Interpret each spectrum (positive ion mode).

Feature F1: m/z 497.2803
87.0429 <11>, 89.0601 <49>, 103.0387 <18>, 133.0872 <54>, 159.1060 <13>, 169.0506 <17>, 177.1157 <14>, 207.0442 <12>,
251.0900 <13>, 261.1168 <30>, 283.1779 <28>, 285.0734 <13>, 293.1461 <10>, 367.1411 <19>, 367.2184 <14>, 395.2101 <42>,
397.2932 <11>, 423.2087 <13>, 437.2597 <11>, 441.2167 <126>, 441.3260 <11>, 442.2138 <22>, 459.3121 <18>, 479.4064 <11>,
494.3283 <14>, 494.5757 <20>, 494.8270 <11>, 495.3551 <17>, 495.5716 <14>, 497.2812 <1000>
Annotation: Losses from the precursor: C4H8 to 441.2167. Fragments with one fitting formula: 103.0387 C4H7O3+, 89.0601 C4H9O2+, 87.0429 C4H7O2+. Often a marker: 89.0601 (polyethylene glycol unit); isomers are possible. Elutes at 464 s.

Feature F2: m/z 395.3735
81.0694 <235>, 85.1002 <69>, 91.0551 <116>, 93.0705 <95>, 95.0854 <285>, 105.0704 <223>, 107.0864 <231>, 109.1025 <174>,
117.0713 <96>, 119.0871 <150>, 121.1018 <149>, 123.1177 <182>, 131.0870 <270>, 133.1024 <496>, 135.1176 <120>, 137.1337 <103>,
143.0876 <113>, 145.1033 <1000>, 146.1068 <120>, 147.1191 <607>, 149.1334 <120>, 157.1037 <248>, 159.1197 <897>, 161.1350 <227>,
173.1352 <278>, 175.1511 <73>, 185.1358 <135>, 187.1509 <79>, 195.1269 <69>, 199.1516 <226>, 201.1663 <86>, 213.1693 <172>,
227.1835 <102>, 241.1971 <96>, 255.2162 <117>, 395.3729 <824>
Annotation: Fragments with one fitting formula: 149.1334 C11H17+, 137.1337 C10H17+, 135.1176 C10H15+, 123.1177 C9H15+, 109.1025 C8H13+, 107.0864 C8H11+, 85.1002 C6H13+. Elutes at 467 s.

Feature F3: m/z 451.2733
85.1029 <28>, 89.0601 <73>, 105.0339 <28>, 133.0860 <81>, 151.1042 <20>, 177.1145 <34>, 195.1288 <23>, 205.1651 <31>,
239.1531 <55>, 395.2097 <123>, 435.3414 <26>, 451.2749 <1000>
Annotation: Losses from the precursor: C4H8 to 395.2097. Fragments with one fitting formula: 89.0601 C4H9O2+, 85.1029 C6H13+. Often a marker: 89.0601 (polyethylene glycol unit); isomers are possible. Elutes at 474 s.

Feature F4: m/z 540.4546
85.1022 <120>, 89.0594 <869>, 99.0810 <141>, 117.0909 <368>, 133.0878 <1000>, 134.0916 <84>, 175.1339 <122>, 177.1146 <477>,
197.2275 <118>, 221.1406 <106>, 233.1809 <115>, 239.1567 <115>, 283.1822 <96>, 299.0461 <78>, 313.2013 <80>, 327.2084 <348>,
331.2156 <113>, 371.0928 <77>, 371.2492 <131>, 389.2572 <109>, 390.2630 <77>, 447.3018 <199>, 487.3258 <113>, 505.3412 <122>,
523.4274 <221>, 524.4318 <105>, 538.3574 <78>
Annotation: Ion formula probably C28H62NO8+. This scan alone may not settle the call. (p = 0.74). Elutes at 474 s.
Peak assignments: 85.1022: C6H13+; 99.0810: C6H11O+; 117.0909: C6H13O2+; 175.1339: C9H19O3+; 197.2275: C14H29+; 523.4274: C28H59O8+ (NH3 lost)

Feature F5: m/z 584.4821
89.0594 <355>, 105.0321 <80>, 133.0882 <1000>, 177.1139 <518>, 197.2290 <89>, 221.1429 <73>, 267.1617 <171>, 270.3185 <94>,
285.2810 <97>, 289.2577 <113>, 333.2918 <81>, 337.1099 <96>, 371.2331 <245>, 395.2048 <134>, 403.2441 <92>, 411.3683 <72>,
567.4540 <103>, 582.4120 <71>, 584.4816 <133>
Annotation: Losses from the precursor: NH3 to 567.4540. Fragments with one fitting formula: 89.0594 C4H9O2+. Often a marker: 89.0594 (polyethylene glycol unit); isomers are possible. Elutes at 480 s.

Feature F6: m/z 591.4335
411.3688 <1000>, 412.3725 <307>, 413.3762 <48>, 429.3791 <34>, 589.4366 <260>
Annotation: Ion formula probably C35H59O7+. This scan alone may not settle the call. Elutes at 481 s.

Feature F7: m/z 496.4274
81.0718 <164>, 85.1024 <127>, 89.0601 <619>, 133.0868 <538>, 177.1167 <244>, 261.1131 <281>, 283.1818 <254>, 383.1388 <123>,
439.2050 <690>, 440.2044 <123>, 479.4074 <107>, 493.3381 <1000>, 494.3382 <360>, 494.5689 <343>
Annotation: Ion formula probably C26H58NO7+. This scan alone may not settle the call. Elutes at 481 s.

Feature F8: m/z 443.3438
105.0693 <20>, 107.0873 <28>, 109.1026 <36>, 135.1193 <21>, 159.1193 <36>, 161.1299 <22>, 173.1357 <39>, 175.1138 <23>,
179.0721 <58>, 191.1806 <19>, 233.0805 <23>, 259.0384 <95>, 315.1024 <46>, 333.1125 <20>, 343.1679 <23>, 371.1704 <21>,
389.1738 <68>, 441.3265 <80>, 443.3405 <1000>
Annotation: Fragments with one fitting formula: 109.1026 C8H13+, 107.0873 C8H11+. Elutes at 483 s.

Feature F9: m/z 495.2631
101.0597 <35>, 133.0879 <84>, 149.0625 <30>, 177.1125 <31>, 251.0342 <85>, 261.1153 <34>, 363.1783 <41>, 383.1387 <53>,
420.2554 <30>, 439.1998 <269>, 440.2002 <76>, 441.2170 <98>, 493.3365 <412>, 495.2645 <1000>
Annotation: Ion formula probably C30H40O4P+. This scan alone may not settle the call. Elutes at 484 s.

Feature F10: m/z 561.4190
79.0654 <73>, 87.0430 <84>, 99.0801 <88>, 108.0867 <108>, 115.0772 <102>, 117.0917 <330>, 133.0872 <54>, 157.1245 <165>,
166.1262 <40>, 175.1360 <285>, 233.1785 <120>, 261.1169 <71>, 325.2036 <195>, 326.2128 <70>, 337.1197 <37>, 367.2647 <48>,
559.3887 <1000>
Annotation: Fragments with one fitting formula: 157.1245 C9H17O2+, 115.0772 C6H11O2+, 87.0430 C4H7O2+. Elutes at 489 s.

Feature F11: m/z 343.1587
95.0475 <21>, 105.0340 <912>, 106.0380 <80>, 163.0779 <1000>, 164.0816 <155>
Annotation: [M+H]+ of C20H22O5; best candidate, uncertain: Di(propylene glycol) dibenzoate, CC(COCC(C)OC(=O)c1ccccc1)OC(=O)c1ccccc1. Elutes at 492 s.

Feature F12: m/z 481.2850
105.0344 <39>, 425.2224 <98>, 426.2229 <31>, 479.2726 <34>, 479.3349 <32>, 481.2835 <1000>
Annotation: Ion formula probably C32H37N2O2+. This scan alone may not settle the call. (p = 0.71). Elutes at 494 s.
Chance of each structure for C32H36N2O2 [M+H]+: 4-[4-(4-butoxyanilino)phenyl]-N-(4-butoxyphenyl)aniline, CCCCOc1ccc(Nc2ccc(-c3ccc(Nc4ccc(OCCCC)cc4)cc3)cc2)cc1: 0.06; CCCCn1c2cc3c(=O)c4c(C)cc(C)cc4n(CCCC)c3cc2c(=O)c2c(C)cc(C)cc21: 0.05; 2,5,9-tributyl-12H-quinolino[2,3-b]acridine-7,14-dione, CCCCc1ccc2[nH]c3cc4c(=O)c5cc(CCCC)ccc5n(CCCC)c4cc3c(=O)c2c1: 0.03; something else: 0.86
Peak assignments: 105.0344: C7H5O+; 425.2224: C28H29N2O2+ (C4H8 lost); 481.2835: C32H37N2O2+ precursor

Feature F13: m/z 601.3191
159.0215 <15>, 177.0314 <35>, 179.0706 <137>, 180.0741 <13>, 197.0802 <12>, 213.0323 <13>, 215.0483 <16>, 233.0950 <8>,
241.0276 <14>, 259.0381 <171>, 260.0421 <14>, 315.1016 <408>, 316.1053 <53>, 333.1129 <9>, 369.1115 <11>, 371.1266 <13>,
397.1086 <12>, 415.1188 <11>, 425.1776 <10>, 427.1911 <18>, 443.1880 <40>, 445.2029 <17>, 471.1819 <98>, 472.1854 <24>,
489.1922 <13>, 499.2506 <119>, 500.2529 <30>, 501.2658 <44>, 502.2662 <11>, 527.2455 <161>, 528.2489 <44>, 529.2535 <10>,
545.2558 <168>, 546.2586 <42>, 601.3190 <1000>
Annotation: Ion formula probably C28H51NaO10P+. This scan alone may not settle the call. Elutes at 495 s.

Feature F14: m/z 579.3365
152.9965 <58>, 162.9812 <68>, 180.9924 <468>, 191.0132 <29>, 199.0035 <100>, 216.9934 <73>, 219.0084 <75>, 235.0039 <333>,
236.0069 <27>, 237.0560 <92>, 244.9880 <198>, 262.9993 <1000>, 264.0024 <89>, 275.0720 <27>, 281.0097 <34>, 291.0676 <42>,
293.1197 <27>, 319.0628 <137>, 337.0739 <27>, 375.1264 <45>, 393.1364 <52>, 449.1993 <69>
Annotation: Ion formula probably C28H52O10P+. This scan alone may not settle the call. Elutes at 495 s.

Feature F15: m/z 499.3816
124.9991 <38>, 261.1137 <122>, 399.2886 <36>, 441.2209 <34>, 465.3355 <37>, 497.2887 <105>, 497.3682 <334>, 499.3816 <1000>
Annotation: Ion formula probably C32H51O4+. This scan alone may not settle the call. Elutes at 501 s.

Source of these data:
Source: Homo sapiens
MS platform: maXis
Preparation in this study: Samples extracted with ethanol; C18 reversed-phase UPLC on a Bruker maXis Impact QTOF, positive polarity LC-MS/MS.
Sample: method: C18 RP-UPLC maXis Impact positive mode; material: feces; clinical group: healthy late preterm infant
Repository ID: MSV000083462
